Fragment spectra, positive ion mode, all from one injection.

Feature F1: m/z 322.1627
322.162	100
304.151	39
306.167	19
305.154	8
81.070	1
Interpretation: Ion formula probably C15H25NNaO5+. Estimated probability 0.51. Observed at 3.2 min.
Peak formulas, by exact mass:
  304.151 C15H23NNaO4+
  322.162 C15H25NNaO5+ precursor

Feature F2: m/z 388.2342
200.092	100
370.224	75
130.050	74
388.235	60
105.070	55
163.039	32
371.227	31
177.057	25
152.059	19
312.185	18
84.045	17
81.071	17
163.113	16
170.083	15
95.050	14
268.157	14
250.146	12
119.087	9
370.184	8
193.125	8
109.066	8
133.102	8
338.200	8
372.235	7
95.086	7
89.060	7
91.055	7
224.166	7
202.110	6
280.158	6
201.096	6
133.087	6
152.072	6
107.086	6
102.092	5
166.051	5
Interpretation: Precursor loses H2O to 370.224. Low-mass fragments fit 133.102 C10H13+, 133.087 C6H13O3+, 130.050 C5H8NO3+, 109.066 C7H9O+, 107.086 C8H11+, 105.070 C8H9+, 102.092 C5H12NO+, 95.086 C7H11+, 95.050 C6H7O+, 91.055 C7H7+, 89.060 C4H9O2+, 84.045 C4H6NO+, 81.071 C6H9+. Commonly read as 84.045 (glutamate or glutamine fragment), though other structures fit. Observed at 3.2 min.

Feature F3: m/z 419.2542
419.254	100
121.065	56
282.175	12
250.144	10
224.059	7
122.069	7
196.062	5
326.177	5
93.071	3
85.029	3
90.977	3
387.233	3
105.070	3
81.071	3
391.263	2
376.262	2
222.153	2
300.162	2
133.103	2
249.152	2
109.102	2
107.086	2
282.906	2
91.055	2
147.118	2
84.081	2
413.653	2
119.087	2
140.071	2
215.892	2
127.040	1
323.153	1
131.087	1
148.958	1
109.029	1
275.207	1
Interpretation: Low-mass fragments fit 93.071 C7H9+, 85.029 C4H5O2+. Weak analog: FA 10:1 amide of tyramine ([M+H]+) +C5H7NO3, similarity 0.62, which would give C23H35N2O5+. Observed at 3.2 min.

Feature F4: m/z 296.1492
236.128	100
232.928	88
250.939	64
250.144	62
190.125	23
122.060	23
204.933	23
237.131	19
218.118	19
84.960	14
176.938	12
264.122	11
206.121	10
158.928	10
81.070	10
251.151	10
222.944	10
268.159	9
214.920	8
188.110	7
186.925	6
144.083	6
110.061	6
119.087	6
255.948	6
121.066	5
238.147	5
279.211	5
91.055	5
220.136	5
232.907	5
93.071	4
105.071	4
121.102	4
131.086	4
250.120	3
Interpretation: Likely formula C15H21NO5 ([M+H]+, ion C15H22NO5+). Much of the strong signal is not assigned to this ion. Observed at 3.2 min.

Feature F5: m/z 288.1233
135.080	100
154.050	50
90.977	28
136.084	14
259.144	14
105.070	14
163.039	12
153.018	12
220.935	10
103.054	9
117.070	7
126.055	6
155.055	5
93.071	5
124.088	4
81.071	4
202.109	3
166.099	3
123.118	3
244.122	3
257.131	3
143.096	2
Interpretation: Likely formula C16H17NO4 ([M+H]+, ion C16H18NO4+). Estimated probability 0.87. Observed at 3.2 min.
Peak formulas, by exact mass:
  93.071 C7H9+
  103.054 C8H7+
  105.070 C8H9+
  117.070 C9H9+
  126.055 C6H8NO2+
  135.080 C9H11O+
  153.018 C7H5O4+
  154.050 C7H8NO3+
  163.039 C9H7O3+

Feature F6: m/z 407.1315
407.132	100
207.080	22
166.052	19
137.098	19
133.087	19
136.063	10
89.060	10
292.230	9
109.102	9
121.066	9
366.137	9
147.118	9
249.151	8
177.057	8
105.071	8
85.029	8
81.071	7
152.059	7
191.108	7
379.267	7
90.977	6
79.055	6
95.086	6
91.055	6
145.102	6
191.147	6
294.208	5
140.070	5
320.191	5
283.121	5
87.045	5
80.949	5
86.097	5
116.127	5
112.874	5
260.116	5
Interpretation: Low-mass fragments fit 147.118 C11H15+, 145.102 C11H13+, 121.066 C8H9O+, 109.102 C8H13+, 105.071 C8H9+, 95.086 C7H11+, 91.055 C7H7+, 89.060 C4H9O2+, 87.045 C4H7O2+, 86.097 C5H12N+, 85.029 C4H5O2+, 81.071 C6H9+, 79.055 C6H7+. Commonly read as 91.055 (benzyl or tropylium), 89.060 (polyethylene glycol unit), 86.097 (leucine or isoleucine immonium), though other structures fit. Observed at 3.2 min.

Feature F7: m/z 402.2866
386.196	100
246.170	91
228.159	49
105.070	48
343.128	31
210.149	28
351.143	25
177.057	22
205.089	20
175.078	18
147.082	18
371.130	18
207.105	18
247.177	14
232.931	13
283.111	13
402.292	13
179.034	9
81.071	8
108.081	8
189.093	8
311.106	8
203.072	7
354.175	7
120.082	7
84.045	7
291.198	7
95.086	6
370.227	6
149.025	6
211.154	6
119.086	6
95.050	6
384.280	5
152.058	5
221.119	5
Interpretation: Low-mass fragments fit 120.082 C8H10N+, 119.086 C9H11+, 108.081 C7H10N+, 105.070 C8H9+, 95.086 C7H11+, 84.045 C4H6NO+, 81.071 C6H9+. Observed at 3.2 min.

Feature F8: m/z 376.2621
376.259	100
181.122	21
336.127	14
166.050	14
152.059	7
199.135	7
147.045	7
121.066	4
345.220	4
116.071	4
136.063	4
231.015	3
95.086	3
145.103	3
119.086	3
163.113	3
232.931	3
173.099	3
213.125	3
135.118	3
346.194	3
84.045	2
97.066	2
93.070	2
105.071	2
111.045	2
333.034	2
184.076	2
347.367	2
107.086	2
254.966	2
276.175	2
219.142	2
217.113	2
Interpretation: Precursor loses CH5N to 345.220. Low-mass fragments fit 163.113 C11H15O+, 121.066 C8H9O+, 119.086 C9H11+, 116.071 C5H10NO2+, 111.045 C6H7O2+, 107.086 C8H11+, 105.071 C8H9+, 97.066 C6H9O+, 95.086 C7H11+, 93.070 C7H9+, 84.045 C4H6NO+. Observed at 3.2 min.

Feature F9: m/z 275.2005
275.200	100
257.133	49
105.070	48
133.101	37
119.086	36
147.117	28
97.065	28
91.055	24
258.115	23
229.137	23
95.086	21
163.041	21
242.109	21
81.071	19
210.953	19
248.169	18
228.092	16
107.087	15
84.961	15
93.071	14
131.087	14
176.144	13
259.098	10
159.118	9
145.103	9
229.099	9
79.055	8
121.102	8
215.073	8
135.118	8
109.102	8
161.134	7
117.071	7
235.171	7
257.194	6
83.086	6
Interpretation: Ion formula C18H27O2+; adduct and structure open. Observed at 3.3 min.

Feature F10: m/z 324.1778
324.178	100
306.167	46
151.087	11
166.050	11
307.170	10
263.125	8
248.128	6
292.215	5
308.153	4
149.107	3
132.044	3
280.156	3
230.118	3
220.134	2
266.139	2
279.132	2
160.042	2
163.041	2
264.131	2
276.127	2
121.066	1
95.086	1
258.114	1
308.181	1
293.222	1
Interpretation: Ion formula probably C15H27NNaO5+. Estimated probability 0.63. Observed at 3.2 min.
Peak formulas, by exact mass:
  132.044 C8H6NO+
  166.050 C8H8NO3+
  220.134 C13H18NO2+
  263.125 C13H20NaO4+
  306.167 C15H25NNaO4+
  324.178 C15H27NNaO5+ precursor

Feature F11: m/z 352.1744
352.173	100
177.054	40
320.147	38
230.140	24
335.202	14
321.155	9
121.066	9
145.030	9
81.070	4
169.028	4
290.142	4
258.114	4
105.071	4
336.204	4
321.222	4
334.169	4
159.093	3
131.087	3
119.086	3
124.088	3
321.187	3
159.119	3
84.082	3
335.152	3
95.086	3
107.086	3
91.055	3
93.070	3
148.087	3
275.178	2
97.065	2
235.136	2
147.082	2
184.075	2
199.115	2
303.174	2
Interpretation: Ion formula probably C18H26NO6+. Estimated probability 0.57. Observed at 3.2 min.
Peak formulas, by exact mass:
  81.070 C6H9+
  84.082 C5H10N+
  91.055 C7H7+
  93.070 C7H9+
  95.086 C7H11+
  97.065 C6H9O+
  105.071 C8H9+
  107.086 C8H11+
  119.086 C9H11+
  121.066 C8H9O+
  131.087 C10H11+
  147.082 C10H11O+
  177.054 C10H9O3+
  184.075 C12H10NO+
  230.140 C11H20NO4+
  258.114 C15H16NO3+
  320.147 C17H22NO5+
  321.155 C17H23NO5+•
  352.173 C18H26NO6+ precursor

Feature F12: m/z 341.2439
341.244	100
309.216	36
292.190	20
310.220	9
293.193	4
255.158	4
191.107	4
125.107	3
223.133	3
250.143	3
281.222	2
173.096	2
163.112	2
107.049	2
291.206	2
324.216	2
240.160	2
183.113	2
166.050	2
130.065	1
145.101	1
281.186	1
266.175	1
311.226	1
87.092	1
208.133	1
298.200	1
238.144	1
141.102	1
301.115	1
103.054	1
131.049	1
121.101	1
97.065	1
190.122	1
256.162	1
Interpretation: Precursor loses CH4O to 309.216. Tentative formulas, best first: C18H33N2O4+ 0.82. Top candidate: [M+H]+ of C18H32N2O4. If C18H33N2O4+: peaks explained: 324.216 C18H30NO4+, 309.216 C17H29N2O3+, 292.190 C17H26NO3+, 291.206 C17H27N2O2+, 281.222 C16H29N2O2+, 255.158 C14H23O4+, 240.160 C13H22NO3+, 223.133 C13H19O3+, 183.113 C9H15N2O2+, 173.096 C12H13O+, 166.050 C8H8NO3+, 163.112 C11H15O+, 125.107 C7H13N2+, 107.049 C7H7O+. Observed at 3.1 min.

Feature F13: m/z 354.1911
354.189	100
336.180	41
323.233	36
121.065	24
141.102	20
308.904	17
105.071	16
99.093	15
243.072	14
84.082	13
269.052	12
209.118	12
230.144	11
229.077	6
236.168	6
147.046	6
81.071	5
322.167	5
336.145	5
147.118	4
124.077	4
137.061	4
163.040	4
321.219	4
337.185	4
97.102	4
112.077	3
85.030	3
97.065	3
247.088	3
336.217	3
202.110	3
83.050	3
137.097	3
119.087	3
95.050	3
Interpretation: Ion formula probably C18H28NO6+. Another ion of the same compound would help confirm this. Estimated probability 0.65. Observed at 3.3 min.
Peak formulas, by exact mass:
  81.071 C6H9+
  83.050 C5H7O+
  84.082 C5H10N+
  85.030 C4H5O2+
  95.050 C6H7O+
  97.065 C6H9O+
  97.102 C7H13+
  105.071 C8H9+
  112.077 C6H10NO+
  121.065 C8H9O+
  124.077 C7H10NO+
  137.061 C8H9O2+
  137.097 C9H13O+
  209.118 C12H17O3+
  243.072 C10H13NO6+•
  322.167 C17H24NO5+
  336.180 C18H26NO5+
  354.189 C18H28NO6+ precursor

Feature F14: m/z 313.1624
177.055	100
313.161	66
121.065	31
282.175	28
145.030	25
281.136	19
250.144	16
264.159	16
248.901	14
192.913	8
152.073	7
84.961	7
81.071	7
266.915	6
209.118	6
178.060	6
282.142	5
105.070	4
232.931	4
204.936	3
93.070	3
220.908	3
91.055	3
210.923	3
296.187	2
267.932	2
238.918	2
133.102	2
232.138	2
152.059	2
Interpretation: Ion formula probably C14H26NaO6+. Much of the strong signal is not assigned to this ion. Observed at 3.2 min.

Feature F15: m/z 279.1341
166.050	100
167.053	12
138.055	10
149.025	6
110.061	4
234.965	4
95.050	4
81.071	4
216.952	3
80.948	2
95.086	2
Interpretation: Ion formula probably C14H19N2O4+. This spectrum alone may not be enough to confirm it. Estimated probability 0.62. Observed at 3.2 min.
Structure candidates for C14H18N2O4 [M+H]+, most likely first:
  prolyltyrosine, O=C(O)C(Cc1ccc(O)cc1)NC(=O)C1CCCN1, p=0.27
  something else, p=0.73
Peak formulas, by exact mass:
  110.061 C6H8NO+
  138.055 C7H8NO2+
  166.050 C8H8NO3+

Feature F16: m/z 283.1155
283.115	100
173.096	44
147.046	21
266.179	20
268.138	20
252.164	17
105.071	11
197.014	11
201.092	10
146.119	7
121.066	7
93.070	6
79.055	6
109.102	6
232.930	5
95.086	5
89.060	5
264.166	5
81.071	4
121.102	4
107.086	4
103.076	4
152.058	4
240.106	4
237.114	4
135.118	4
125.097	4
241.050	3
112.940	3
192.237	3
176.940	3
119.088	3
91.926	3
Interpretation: Ion formula probably C12H20NaO6+. Another ion of the same compound would help confirm this. Much of the strong signal is not assigned to this ion. Observed at 3.3 min.

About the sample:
Source: Zea mays with Bacillus subtilis
Mass spectrometer: Q-Exactive
Preparation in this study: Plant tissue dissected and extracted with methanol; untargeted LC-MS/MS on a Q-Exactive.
Material: corn plant tissue
Extract: methanol
Treatment: Bacillus subtilis inoculation
Data set: Corn-Bacillus Interaction V
Keywords: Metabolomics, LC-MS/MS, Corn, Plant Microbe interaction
